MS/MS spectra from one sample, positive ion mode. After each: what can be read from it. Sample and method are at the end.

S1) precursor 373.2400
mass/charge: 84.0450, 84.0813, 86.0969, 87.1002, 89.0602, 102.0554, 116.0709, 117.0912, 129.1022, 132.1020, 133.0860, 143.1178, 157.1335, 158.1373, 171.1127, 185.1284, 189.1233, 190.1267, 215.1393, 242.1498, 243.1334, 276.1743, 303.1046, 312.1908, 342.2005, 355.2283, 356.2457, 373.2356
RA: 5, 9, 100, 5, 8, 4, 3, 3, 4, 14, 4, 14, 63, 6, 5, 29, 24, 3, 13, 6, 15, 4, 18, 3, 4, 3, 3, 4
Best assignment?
Small ions: 89.0602 C4H9O2+, 86.0969 C5H12N+, 84.0813 C5H10N+. Commonly read as 86.0969 (leucine or isoleucine immonium), though other structures fit. tR 146 s.

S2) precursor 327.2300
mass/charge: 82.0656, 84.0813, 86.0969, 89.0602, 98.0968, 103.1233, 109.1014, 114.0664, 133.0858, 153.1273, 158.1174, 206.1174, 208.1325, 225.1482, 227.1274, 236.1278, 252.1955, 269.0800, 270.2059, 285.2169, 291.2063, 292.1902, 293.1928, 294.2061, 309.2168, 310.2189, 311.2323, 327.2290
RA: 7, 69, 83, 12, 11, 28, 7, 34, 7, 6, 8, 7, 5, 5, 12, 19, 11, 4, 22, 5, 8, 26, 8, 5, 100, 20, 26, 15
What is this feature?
Small ions: 109.1014 C8H13+, 103.1233 C5H15N2+, 98.0968 C6H12N+, 89.0602 C4H9O2+, 86.0969 C5H12N+, 84.0813 C5H10N+, 82.0656 C5H8N+. Commonly read as 86.0969 (leucine or isoleucine immonium), 84.0813 (lysine or pipecolate immonium), though other structures fit. tR 146 s.

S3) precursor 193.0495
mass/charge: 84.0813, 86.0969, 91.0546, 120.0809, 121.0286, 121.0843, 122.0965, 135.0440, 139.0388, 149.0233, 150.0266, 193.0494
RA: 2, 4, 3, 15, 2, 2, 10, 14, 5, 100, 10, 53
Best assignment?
Formula candidates: C10H9O4+ 0.60. If C10H9O4+: main product ions: 149.0233 C8H5O3+, 139.0388 C7H7O3+, 135.0440 C8H7O2+. tR 147 s.

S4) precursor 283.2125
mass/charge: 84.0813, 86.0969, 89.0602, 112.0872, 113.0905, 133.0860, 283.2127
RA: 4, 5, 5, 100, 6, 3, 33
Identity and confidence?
Formula candidates: C14H27N4O2+ 0.89. If right, neutral C14H26N4O2, [M+H]+. If C14H27N4O2+: main product ions: 112.0872 C5H10N3+, 86.0969 C5H12N+, 84.0813 C5H10N+. tR 149 s.

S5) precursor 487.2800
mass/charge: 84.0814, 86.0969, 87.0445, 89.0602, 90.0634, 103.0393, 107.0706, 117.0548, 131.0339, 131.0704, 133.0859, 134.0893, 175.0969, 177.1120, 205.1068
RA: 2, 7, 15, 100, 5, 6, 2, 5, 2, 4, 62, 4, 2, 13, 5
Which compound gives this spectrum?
Small ions: 103.0393 C4H7O3+, 89.0602 C4H9O2+, 87.0445 C4H7O2+, 86.0969 C5H12N+. Commonly read as 89.0602 (polyethylene glycol unit), though other structures fit. Formula candidates: C27H39N2O6+ 0.30. tR 150 s.

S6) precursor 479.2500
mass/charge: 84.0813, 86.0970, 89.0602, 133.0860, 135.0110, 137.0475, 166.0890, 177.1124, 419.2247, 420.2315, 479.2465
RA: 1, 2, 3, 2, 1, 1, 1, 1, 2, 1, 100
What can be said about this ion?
Small ions: 89.0602 C4H9O2+, 86.0970 C5H12N+, 84.0813 C5H10N+. Commonly read as 89.0602 (polyethylene glycol unit), 86.0970 (leucine or isoleucine immonium), 84.0813 (lysine or pipecolate immonium), though other structures fit. tR 151 s.

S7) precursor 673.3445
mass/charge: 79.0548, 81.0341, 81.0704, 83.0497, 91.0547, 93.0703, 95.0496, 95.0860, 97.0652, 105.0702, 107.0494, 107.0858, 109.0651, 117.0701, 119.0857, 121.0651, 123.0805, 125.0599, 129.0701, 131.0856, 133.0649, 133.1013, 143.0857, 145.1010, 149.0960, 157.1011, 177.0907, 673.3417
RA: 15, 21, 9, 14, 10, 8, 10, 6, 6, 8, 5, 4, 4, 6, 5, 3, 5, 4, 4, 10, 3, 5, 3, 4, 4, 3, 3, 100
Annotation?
Small ions: 157.1011 C12H13+, 145.1010 C11H13+, 143.0857 C11H11+, 133.1013 C10H13+, 131.0856 C10H11+, 129.0701 C10H9+, 121.0651 C8H9O+, 119.0857 C9H11+, 117.0701 C9H9+, 109.0651 C7H9O+, 107.0858 C8H11+, 107.0494 C7H7O+, 105.0702 C8H9+, 97.0652 C6H9O+, 95.0860 C7H11+, 95.0496 C6H7O+, 93.0703 C7H9+, 91.0547 C7H7+, 83.0497 C5H7O+, 81.0704 C6H9+, 81.0341 C5H5O+, 79.0548 C6H7+. Commonly read as 91.0547 (benzyl or tropylium), though other structures fit. Formula candidates: C33H53O14+ 0.23. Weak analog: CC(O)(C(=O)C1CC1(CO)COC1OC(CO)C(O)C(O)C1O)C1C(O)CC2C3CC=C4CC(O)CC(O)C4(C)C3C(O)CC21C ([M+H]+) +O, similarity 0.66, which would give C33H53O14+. tR 152 s.

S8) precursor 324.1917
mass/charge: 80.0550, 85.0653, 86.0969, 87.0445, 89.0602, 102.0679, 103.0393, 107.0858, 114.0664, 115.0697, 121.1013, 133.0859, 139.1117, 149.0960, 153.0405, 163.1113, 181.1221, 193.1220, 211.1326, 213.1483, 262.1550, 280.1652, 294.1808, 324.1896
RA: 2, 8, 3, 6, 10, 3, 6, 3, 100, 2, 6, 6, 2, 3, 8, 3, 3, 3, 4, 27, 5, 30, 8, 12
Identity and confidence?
Best ion formula, uncertain: C16H26N3O4+. This spectrum alone may not be enough to confirm it. Estimated probability 0.61. tR 153 s.
Fragment ions: 324.1896 C16H26N3O4+ (precursor) | 294.1808 C15H24N3O3+ (loss of CH2O) | 280.1652 C14H22N3O3+ (loss of C2H4O) | 262.1550 C14H20N3O2+ (loss of C2H6O2) | 213.1483 C12H21O3+ | 121.1013 C9H13+ | 114.0664 C4H8N3O+ | 103.0393 C4H7O3+ | 87.0445 C4H7O2+ | 85.0653 C5H9O+

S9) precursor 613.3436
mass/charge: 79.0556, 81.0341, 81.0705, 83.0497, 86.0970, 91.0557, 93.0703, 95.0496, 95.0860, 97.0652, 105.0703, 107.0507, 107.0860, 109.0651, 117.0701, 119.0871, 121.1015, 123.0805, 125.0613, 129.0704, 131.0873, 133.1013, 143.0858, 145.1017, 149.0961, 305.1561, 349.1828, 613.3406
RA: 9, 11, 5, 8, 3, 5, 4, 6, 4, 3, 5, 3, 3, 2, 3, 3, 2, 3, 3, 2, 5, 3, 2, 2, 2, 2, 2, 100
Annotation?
Small ions: 145.1017 C11H13+, 143.0858 C11H11+, 133.1013 C10H13+, 129.0704 C10H9+, 121.1015 C9H13+, 117.0701 C9H9+, 109.0651 C7H9O+, 107.0860 C8H11+, 105.0703 C8H9+, 97.0652 C6H9O+, 95.0860 C7H11+, 95.0496 C6H7O+, 93.0703 C7H9+, 86.0970 C5H12N+, 83.0497 C5H7O+, 81.0705 C6H9+, 81.0341 C5H5O+. Commonly read as 86.0970 (leucine or isoleucine immonium), though other structures fit. tR 154 s.

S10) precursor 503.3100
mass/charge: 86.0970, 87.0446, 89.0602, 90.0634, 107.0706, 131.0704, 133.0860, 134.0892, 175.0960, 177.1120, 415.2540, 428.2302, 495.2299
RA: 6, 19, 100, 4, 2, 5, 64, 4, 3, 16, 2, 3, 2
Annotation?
Small ions: 89.0602 C4H9O2+, 87.0446 C4H7O2+, 86.0970 C5H12N+. Commonly read as 89.0602 (polyethylene glycol unit), though other structures fit. Formula candidates: C28H43N2O6+ 0.28. tR 154 s.

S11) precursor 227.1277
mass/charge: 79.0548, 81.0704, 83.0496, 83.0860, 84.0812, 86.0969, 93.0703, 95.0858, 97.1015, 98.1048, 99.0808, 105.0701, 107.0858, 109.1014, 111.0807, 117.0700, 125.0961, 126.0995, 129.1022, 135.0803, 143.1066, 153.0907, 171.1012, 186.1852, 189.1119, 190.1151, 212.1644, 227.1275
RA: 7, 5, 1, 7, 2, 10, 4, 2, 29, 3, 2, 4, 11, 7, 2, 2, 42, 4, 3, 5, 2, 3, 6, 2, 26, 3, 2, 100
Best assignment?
Precursor loses C6H10O4 to 81.0704. Small ions: 109.1014 C8H13+, 107.0858 C8H11+, 105.0701 C8H9+, 97.1015 C7H13+, 93.0703 C7H9+, 86.0969 C5H12N+, 83.0860 C6H11+, 81.0704 C6H9+, 79.0548 C6H7+. Commonly read as 86.0969 (leucine or isoleucine immonium), though other structures fit. tR 156 s.

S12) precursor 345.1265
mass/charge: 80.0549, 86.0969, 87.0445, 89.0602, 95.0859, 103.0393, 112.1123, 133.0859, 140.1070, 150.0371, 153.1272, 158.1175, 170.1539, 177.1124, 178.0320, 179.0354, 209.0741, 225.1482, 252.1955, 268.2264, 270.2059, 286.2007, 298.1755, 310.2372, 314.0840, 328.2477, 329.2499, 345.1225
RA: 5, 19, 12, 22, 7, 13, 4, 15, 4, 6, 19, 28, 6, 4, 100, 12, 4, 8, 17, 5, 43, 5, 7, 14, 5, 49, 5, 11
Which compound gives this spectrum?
[M+H]+ of C18H20N2O3S; best candidate, uncertain: CNCCN1C(=O)C(O)C(c2ccc(O)cc2)Sc2ccccc21. A better scan would help confirm this. Estimated probability 0.69. tR 156 s.
Fragment ions: 314.0840 C17H16NO3S+ (loss of CH5N) | 178.0320 C9H8NOS+ | 158.1175 C8H16NO2+ | 153.1272 C10H17O+ | 150.0371 C8H8NS+ | 140.1070 C8H14NO+ | 112.1123 C7H14N+ | 103.0393 C4H7O3+ | 95.0859 C7H11+ | 87.0445 C4H7O2+ | 86.0969 C5H12N+
Candidates for C18H20N2O3S [M+H]+, with the chance of each: CNCCN1C(=O)C(O)C(c2ccc(O)cc2)Sc2ccccc21, p=0.69 | none of these, p=0.31

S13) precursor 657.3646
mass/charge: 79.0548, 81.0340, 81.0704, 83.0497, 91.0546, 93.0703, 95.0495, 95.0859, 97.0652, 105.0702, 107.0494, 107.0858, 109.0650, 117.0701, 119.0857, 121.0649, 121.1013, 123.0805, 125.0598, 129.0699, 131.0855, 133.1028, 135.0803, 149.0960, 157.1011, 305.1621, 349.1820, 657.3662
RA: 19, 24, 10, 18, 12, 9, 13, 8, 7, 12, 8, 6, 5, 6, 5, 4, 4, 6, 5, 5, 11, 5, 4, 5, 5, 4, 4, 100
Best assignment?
Likely HO-PEG14-OH, OCCOCCOCCOCCOCCOCCOCCOCCOCCOCCOCCOCCOCCOCCO (C28H58O15, [M+Na]+). Class: Organooxygen compounds. This ion alone may not settle the call. Estimated probability 0.79. tR 157 s.
Fragment ions: 657.3662 C28H58NaO15+ (precursor) | 157.1011 C12H13+ | 149.0960 C10H13O+ | 135.0803 C9H11O+ | 131.0855 C10H11+ | 129.0699 C10H9+ | 125.0598 C7H9O2+ | 123.0805 C8H11O+ | 121.1013 C9H13+ | 121.0649 C8H9O+ | 119.0857 C9H11+ | 117.0701 C9H9+ | 109.0650 C7H9O+ | 107.0858 C8H11+ | 107.0494 C7H7O+ | 105.0702 C8H9+ | 97.0652 C6H9O+ | 95.0859 C7H11+ | 95.0495 C6H7O+ | 93.0703 C7H9+ | 91.0546 C7H7+ | 83.0497 C5H7O+ | 81.0704 C6H9+ | 81.0340 C5H5O+ | 79.0548 C6H7+

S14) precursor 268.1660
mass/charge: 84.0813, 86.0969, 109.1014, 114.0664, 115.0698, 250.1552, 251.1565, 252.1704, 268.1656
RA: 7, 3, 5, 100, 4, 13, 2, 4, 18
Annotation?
Best ion formula, uncertain: C13H22N3O3+. Estimated probability 0.51. tR 160 s.
Fragment ions: 268.1656 C13H22N3O3+ (precursor) | 250.1552 C13H20N3O2+ (loss of H2O) | 114.0664 C4H8N3O+ | 109.1014 C8H13+ | 84.0813 C5H10N+

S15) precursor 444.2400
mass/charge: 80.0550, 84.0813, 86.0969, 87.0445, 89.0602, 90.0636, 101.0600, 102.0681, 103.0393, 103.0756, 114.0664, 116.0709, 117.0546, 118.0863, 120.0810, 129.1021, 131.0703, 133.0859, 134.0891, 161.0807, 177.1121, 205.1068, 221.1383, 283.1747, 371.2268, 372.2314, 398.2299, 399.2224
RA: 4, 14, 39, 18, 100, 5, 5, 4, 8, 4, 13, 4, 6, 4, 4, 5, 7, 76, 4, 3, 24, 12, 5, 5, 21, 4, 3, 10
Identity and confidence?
Best ion formula, uncertain: C18H38NO11+. Estimated probability 0.56. tR 160 s.
Fragment ions: 399.2224 C17H35O10+ (loss of CH3NO) | 371.2268 C16H35O9+ (loss of C2H3NO2) | 283.1747 C12H27O7+ | 221.1383 C10H21O5+ | 205.1068 C9H17O5+ | 177.1121 C8H17O4+ | 133.0859 C6H13O3+ | 131.0703 C6H11O3+ | 117.0546 C5H9O3+ | 103.0393 C4H7O3+ | 101.0600 C5H9O2+ | 89.0602 C4H9O2+ | 87.0445 C4H7O2+

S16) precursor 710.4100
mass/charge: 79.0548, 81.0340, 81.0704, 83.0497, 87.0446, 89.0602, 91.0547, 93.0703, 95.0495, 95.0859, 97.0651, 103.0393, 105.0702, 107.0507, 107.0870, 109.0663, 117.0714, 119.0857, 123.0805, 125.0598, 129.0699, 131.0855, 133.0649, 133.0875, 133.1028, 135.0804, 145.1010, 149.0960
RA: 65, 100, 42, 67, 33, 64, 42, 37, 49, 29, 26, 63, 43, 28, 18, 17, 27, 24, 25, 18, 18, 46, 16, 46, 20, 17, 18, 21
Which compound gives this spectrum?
Best ion formula, uncertain: C37H60NO12+. Estimated probability 0.69. tR 160 s.
Fragment ions: 149.0960 C10H13O+ | 145.1010 C11H13+ | 135.0804 C9H11O+ | 133.0649 C9H9O+ | 131.0855 C10H11+ | 129.0699 C10H9+ | 125.0598 C7H9O2+ | 123.0805 C8H11O+ | 119.0857 C9H11+ | 105.0702 C8H9+ | 103.0393 C4H7O3+ | 97.0651 C6H9O+ | 95.0859 C7H11+ | 95.0495 C6H7O+ | 93.0703 C7H9+ | 91.0547 C7H7+ | 89.0602 C4H9O2+ | 87.0446 C4H7O2+ | 83.0497 C5H7O+ | 81.0704 C6H9+ | 81.0340 C5H5O+ | 79.0548 C6H7+

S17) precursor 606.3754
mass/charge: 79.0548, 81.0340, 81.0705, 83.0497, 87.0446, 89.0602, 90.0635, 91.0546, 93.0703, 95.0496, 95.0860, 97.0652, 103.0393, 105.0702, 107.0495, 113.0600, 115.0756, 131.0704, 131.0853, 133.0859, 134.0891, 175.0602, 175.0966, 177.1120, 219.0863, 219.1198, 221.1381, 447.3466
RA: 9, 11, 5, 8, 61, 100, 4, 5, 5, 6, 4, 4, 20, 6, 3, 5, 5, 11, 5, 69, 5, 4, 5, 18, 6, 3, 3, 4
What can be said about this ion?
Formula candidates: C30H57NO9P+ 0.50. If right, neutral C30H56NO9P, [M+H]+. If C30H57NO9P+: peaks explained: 219.0863 C9H15O6+, 177.1120 C8H17O4+, 175.0966 C8H15O4+, 133.0859 C6H13O3+, 131.0853 C10H11+, 131.0704 C6H11O3+, 115.0756 C6H11O2+, 113.0600 C6H9O2+, 105.0702 C8H9+, 103.0393 C4H7O3+, 97.0652 C6H9O+, 95.0496 C6H7O+, 93.0703 C7H9+, 91.0546 C7H7+, 89.0602 C4H9O2+, 87.0446 C4H7O2+, 83.0497 C5H7O+, 81.0705 C6H9+, 81.0340 C5H5O+, 79.0548 C6H7+. tR 161 s.

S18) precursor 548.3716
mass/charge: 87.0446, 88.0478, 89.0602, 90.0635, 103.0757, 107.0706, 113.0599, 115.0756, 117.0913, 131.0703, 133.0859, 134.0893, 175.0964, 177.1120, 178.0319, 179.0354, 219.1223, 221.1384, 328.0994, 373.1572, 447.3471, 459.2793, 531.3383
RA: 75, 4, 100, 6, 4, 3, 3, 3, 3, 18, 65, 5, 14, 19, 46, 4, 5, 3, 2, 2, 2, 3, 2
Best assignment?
Small ions: 89.0602 C4H9O2+, 87.0446 C4H7O2+. Commonly read as 89.0602 (polyethylene glycol unit), though other structures fit. tR 161 s.

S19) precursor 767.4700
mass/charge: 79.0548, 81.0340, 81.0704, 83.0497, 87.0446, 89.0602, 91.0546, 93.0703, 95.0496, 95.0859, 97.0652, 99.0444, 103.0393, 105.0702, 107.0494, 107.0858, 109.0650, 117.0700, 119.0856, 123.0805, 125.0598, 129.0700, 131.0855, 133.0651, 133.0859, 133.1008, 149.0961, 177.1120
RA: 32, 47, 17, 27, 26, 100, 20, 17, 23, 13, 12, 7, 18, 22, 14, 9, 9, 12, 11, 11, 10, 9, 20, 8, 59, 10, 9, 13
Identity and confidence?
Small ions: 133.1008 C10H13+, 131.0855 C10H11+, 129.0700 C10H9+, 119.0856 C9H11+, 117.0700 C9H9+, 109.0650 C7H9O+, 107.0858 C8H11+, 107.0494 C7H7O+, 105.0702 C8H9+, 103.0393 C4H7O3+, 99.0444 C5H7O2+, 97.0652 C6H9O+, 95.0859 C7H11+, 95.0496 C6H7O+, 93.0703 C7H9+, 91.0546 C7H7+, 89.0602 C4H9O2+, 87.0446 C4H7O2+, 83.0497 C5H7O+, 81.0704 C6H9+, 81.0340 C5H5O+, 79.0548 C6H7+. Commonly read as 91.0546 (benzyl or tropylium), 89.0602 (polyethylene glycol unit), though other structures fit. tR 162 s.

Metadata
Organism or sample type: Homo sapiens
Mass spectrometer: Q Exactive
Preparation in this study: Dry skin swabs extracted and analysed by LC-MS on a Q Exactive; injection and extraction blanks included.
Sample: time: 16 days since placement; clinical group: post rupture; material: skin swab, left hip (dry swab)
Data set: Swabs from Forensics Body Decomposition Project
Tags: Corpse, Swab, Decomposition
MassIVE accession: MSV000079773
